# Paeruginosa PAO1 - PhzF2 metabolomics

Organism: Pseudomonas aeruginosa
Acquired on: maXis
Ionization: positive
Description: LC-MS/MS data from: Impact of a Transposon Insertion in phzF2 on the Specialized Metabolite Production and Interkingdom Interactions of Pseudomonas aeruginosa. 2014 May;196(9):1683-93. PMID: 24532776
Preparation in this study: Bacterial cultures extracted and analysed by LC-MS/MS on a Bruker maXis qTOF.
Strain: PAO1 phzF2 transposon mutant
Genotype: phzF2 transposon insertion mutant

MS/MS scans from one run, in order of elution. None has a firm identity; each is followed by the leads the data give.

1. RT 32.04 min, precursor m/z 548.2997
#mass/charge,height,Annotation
461.2637,100,
341.3060,65,C21H41O3+
207.9990,62,
195.0013,22,
367.3243,21,C23H43O3+
339.2990,18,
462.2698,17,
120.9684,16,C2H2O4P+
443.2587,16,
342.3012,15,C20H40NO3+
282.0341,14,
162.0005,13,C2H5NNaO6+
434.2015,12,
109.0999,12,
189.9912,12,C5H5NO5P+
460.9670,12,
97.1041,11,
444.2553,11,
339.2933,11,
193.0561,10,
210.0086,10,
340.9964,10,
-> Tentatively the lipid LPS 18:0 (C24H48NO9P, [M+Na]+).

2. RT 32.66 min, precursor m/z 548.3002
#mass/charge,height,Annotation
461.2624,100,
207.9962,42,
282.0367,31,
341.3060,31,C21H41O3+
462.2687,28,
120.9686,25,C2H2O4P+
443.2491,24,
176.9902,19,
367.3247,19,
381.3077,18,
444.2589,14,
127.0732,12,C5H12NaO2+
463.2821,12,
297.8485,12,
110.0223,11,
496.2447,11,
195.0036,11,
151.0358,10,C6H8NaO3+
198.9713,10,
231.0070,10,
279.1542,10,C14H24NaO4+
268.0616,9,
-> Tentatively the lipid LPS 18:0 (C24H48NO9P, [M+Na]+).

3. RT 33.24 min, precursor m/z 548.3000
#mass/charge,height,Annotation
461.2675,100,
207.9983,36,C3H8NNaO6P+
443.2578,35,
341.3039,34,C21H41O3+
339.2905,18,
173.0220,16,
444.2500,15,
176.9842,14,
189.9887,13,
441.2390,12,
265.2747,12,
361.3033,11,
442.4655,10,
468.3478,10,
481.2570,10,
268.9651,10,
195.0069,10,
530.2970,10,
120.9667,9,
158.9588,9,
161.9905,9,
217.9298,9,
-> Tentatively the lipid LPS 18:0 (C24H48NO9P, [M+Na]+).

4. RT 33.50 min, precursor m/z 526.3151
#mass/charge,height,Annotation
341.3033,100,C21H41O3+
342.3092,32,
155.0101,23,C3H8O5P+
354.3062,15,
173.0230,14,
339.2873,13,C21H39O3+
106.0505,11,C3H8NO3+
343.3097,10,
285.2805,10,C18H37O2+
340.3357,10,
267.2756,9,
98.9845,9,H4O4P+
208.9175,6,
249.2599,6,C18H33+
107.0546,6,
137.1324,6,C10H17+
354.2567,6,
97.1042,5,
265.2714,5,
269.2262,5,C20H29+
411.2086,5,
421.2948,5,
-> Tentatively the lipid LPS 18:0 (C24H48NO9P, [M+H]+).

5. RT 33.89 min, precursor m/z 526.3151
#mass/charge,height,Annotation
341.3040,100,C21H41O3+
342.3058,26,
155.0100,20,C3H8O5P+
106.0492,14,C3H8NO3+
109.0971,13,
285.2807,12,C18H37O2+
339.2870,10,C21H39O3+
268.2655,10,C17H34NO+
97.1042,9,
173.0252,7,
121.1063,7,
354.2971,7,C21H40NO3+
98.9882,7,
151.1486,7,C11H19+
343.3191,7,C21H43O3+
153.1658,7,
421.2649,7,
260.0706,7,
260.1637,7,C16H22NO2+
123.1152,6,
255.1406,6,C17H19O2+
355.3076,6,
-> Probably LPS 18:0, C24H48NO9P, as [M+H]+.

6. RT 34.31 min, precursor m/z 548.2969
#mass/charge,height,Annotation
461.2666,100,
341.3059,49,C21H41O3+
462.2653,33,
189.9861,22,C3H6NNaO5P+
463.2699,22,
207.9996,21,
443.2560,19,
193.0507,18,C10H9O4+
194.9997,16,
342.3130,16,C22H41NNa+
459.2473,15,
339.2876,14,
196.0135,14,
147.1012,13,C7H15O3+
133.0903,12,
194.0631,12,
211.0507,12,
326.0969,11,
481.2871,11,C21H47NaO8P+ (loss of C3HNO)
123.1195,11,
233.0710,11,
295.1562,11,
-> Probably LPS 18:0, C24H48NO9P, as [M+Na]+.

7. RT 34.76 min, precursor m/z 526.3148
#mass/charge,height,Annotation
341.3062,100,C21H41O3+
342.3108,26,
173.0195,15,C3H10O6P+
109.1020,13,C8H13+
339.2885,10,C21H39O3+
155.0091,10,C3H8O5P+
354.2973,8,C21H40NO3+
353.3035,6,C22H41O3+
249.2640,5,
336.1571,5,C14H27NO6P+
168.0031,5,
198.9764,5,
260.0609,5,
268.2672,5,
111.1185,4,
179.1756,4,
193.0556,4,
247.2422,4,C18H31+
355.3017,4,
106.0565,4,
340.7321,4,
354.0993,4,
-> Ion formula probably C24H49NO9P+. Likely class: Glycerophospholipids.

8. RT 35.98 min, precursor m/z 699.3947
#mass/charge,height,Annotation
699.3975,100,C34H60NaO13+ (precursor)
407.2795,30,
553.3405,24,
315.1073,22,
226.9516,20,
408.2823,17,
503.2479,15,
554.3306,9,
158.9669,9,
362.9291,8,
511.4012,7,
504.2444,7,
211.1244,6,
268.9652,5,
430.9124,5,
224.1708,5,
109.1021,4,C8H13+
207.9981,4,
315.1613,4,C19H23O4+
170.1166,4,
615.3723,4,
297.0840,4,C10H17O10+
-> Likely formula C34H60O13 ([M+Na]+, ion C34H60NaO13+).
Candidates for C34H60O13 [M+Na]+, with the chance of each: CCCCCCCC=CC(CC(=O)O)OC(=O)CC(CCCCCCC)OC1OC(C)C(O)C(O)C1OC1OC(C)C(O)C(O)C1O (in silico), p=19%; something else, p=81%

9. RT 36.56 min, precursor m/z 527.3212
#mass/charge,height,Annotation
527.3246,100,C26H48NaO9+ (precursor)
357.1912,82,
341.3061,75,C21H41O3+
211.1313,65,
381.2648,56,
155.0110,37,
358.1917,28,
169.0494,22,C8H9O4+
342.3126,21,
354.2959,19,
173.0211,18,
267.2674,17,C18H35O+
525.2978,16,
382.2616,15,
187.0528,13,
391.2180,11,
153.0009,11,
343.3065,11,
320.2285,10,
198.9757,10,
250.1791,10,
121.0140,9,C3H5O5+
-> Tentatively Rha-C10-C10, CCCCCCCC(CC(=O)O)OC(=O)CC(CCCCCCC)OC1OC(C)C(O)C(O)C1O or a related isomer (C26H48O9, [M+Na]+).
Candidates for C26H48O9 [M+Na]+, with the chance of each: Rha-C10-C10, CCCCCCCC(CC(=O)O)OC(=O)CC(CCCCCCC)OC1OC(C)C(O)C(O)C1O, p=60%; something else, p=40%

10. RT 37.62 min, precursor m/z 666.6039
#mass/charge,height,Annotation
283.2631,100,C18H35O2+
309.2802,96,C20H37O2+
666.6058,45,C41H80NO5+ (precursor)
310.2807,21,
226.9514,17,
311.2972,17,C20H39O2+
284.2659,13,
281.2424,11,
137.0090,9,
362.9284,7,
380.2389,6,
175.1404,6,
228.9529,6,
138.0535,6,
153.0009,6,
391.3361,6,
155.0202,6,
431.9002,5,
158.9682,5,
407.3210,5,
482.3839,5,C28H52NO5+
133.0859,5,
-> Likely formula C41H76O5 ([M+NH4]+, ion C41H80NO5+).

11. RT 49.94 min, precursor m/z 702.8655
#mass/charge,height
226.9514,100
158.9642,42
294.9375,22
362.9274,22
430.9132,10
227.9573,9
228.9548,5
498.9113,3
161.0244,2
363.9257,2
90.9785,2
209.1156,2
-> Likely salt cluster ion: C7H14O21P2Na9+. A better scan would help confirm this.

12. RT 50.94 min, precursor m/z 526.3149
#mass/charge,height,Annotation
341.3049,100,C21H41O3+
342.3087,25,
155.0104,21,C3H8O5P+
354.3024,15,C21H40NO3+
173.0184,14,
339.2862,13,C21H39O3+
340.2901,11,
187.1721,11,
98.9841,10,H4O4P+
260.0495,10,
95.0888,10,
184.0769,10,C12H10NO+
267.2697,10,C18H35O+
282.9669,10,
251.9254,9,
352.2730,9,
158.9651,9,
242.0271,9,
247.2393,9,
353.3154,9,
285.2843,9,
316.1651,9,
-> Probably LPS 18:0, C24H48NO9P, as [M+H]+.
